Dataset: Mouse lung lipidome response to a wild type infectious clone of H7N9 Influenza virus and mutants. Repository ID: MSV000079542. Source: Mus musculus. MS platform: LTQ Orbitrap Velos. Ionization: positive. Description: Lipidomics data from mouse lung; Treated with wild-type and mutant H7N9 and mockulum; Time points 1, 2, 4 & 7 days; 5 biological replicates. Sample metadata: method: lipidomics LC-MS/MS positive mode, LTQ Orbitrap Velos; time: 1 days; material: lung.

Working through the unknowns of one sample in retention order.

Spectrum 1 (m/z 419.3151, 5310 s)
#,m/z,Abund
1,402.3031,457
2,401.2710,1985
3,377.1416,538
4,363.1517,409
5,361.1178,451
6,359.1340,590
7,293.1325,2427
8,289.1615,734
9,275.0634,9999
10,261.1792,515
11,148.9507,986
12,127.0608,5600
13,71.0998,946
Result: The ion is C26H43O4+. This scan alone may not settle the call. Some main peaks are unassigned, so the spectrum may be mixed.

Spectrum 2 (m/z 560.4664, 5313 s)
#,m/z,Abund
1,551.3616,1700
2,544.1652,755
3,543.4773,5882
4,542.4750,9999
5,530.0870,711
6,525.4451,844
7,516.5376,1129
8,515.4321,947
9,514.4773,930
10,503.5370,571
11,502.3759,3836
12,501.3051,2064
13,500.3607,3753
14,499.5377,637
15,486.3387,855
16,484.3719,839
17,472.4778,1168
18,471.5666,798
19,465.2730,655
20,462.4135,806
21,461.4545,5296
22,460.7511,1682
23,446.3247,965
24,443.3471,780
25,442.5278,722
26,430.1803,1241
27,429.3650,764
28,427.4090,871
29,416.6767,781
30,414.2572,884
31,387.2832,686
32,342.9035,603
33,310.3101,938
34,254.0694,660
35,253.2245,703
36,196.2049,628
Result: Best ion formula, uncertain: C35H62NO4+. This scan alone may not settle the call. Some main peaks are unassigned, so the spectrum may be mixed.

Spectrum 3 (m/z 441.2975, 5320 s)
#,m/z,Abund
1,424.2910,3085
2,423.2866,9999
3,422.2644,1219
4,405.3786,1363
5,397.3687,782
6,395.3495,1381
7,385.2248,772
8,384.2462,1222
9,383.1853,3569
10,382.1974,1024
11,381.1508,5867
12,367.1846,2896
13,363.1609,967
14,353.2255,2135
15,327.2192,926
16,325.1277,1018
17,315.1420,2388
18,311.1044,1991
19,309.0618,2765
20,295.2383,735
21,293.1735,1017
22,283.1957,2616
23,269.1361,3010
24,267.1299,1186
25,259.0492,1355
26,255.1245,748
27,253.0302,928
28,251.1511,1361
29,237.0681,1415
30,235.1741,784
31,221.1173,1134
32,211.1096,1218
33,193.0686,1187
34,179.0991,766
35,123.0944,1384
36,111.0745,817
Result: Best ion formula, uncertain: C26H42NaO4+. This scan alone may not settle the call.

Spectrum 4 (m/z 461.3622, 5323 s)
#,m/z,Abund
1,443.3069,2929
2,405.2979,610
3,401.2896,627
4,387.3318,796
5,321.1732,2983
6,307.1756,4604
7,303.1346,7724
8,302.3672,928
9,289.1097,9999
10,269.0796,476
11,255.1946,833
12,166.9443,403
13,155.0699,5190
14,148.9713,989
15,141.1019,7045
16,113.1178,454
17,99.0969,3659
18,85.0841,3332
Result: The ion is C29H49O4+. This scan alone may not settle the call. Some main peaks are unassigned, so the spectrum may be mixed.

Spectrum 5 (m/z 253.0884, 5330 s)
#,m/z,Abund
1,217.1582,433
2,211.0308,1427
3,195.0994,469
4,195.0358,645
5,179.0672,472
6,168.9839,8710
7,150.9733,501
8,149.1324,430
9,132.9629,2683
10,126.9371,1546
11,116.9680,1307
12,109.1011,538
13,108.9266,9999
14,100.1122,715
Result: By mass alone: 109.1011 C8H13+.

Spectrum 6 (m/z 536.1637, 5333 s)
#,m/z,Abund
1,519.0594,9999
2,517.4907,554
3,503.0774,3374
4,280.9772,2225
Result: Reads as siloxane background ion. This scan alone may not settle the call.

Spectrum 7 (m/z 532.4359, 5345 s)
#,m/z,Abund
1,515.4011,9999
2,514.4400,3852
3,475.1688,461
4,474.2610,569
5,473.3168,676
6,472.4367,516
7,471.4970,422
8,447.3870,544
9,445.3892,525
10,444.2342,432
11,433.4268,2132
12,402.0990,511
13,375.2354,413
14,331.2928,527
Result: Best ion formula, uncertain: C33H58NO4+.

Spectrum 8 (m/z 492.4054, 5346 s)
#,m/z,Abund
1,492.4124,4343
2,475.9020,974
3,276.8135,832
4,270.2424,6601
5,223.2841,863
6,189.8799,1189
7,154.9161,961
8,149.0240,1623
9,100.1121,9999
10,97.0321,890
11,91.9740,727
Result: Best ion formula, uncertain: C30H54NO4+. This scan alone may not settle the call.
Peak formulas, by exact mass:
270.2424: C16H32NO2+
149.0240: C8H5O3+
100.1121: C6H14N+

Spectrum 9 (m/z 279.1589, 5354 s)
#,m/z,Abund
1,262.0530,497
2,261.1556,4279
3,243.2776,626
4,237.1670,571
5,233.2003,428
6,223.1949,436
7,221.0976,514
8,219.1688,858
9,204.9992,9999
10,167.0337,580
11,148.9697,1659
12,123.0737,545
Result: The ion is C16H23O4+. This scan alone may not settle the call. Some main peaks are unassigned, so the spectrum may be mixed.

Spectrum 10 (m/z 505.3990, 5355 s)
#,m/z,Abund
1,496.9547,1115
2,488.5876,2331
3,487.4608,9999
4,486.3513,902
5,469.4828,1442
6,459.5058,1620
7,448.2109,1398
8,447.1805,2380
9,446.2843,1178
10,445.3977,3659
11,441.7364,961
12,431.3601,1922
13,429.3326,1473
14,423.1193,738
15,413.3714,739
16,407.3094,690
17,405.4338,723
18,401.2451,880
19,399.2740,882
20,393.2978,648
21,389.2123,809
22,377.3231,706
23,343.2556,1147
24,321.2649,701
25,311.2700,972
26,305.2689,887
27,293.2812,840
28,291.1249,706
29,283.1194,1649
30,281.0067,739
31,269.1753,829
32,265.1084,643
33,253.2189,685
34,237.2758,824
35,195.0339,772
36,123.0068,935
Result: Best ion formula, uncertain: C30H53N2O4+. This scan alone may not settle the call. Some main peaks are unassigned, so the spectrum may be mixed.

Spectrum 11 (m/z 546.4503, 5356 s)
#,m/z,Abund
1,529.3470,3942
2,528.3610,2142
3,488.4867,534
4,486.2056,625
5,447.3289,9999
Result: Best ion formula, uncertain: C34H60NO4+. This scan alone may not settle the call. Some main peaks are unassigned, so the spectrum may be mixed.

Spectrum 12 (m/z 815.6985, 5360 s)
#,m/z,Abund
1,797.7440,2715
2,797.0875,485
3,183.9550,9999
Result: Best ion formula, uncertain: C47H96N2O6P+.

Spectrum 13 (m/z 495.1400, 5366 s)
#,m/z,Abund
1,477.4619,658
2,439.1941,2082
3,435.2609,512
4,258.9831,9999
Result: Ranked ion formulas (unconfirmed): C25H23N2O9+ (score 0.09, explains 39%).

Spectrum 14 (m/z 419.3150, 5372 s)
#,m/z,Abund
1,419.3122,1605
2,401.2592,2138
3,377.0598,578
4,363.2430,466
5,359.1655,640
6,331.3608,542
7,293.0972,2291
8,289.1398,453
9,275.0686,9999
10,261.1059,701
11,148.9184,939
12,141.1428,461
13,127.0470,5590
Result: Best ion formula, uncertain: C26H43O4+. This scan alone may not settle the call. Some main peaks are unassigned, so the spectrum may be mixed.

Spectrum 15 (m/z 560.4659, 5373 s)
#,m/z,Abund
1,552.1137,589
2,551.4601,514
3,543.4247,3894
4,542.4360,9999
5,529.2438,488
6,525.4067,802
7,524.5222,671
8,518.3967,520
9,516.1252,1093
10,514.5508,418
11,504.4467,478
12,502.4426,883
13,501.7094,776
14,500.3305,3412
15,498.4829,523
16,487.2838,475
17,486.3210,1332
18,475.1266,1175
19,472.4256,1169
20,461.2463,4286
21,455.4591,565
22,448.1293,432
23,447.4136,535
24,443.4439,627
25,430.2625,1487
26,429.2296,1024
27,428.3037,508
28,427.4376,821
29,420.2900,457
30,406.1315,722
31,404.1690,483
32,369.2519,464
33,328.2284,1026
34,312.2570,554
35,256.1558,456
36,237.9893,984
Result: Best ion formula, uncertain: C35H62NO4+. This scan alone may not settle the call.

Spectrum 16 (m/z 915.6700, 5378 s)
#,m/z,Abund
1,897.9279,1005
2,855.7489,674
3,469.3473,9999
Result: Best ion formula, uncertain: C56H92NaO8+. This scan alone may not settle the call.
Peak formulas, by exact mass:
469.3473: C34H45O+
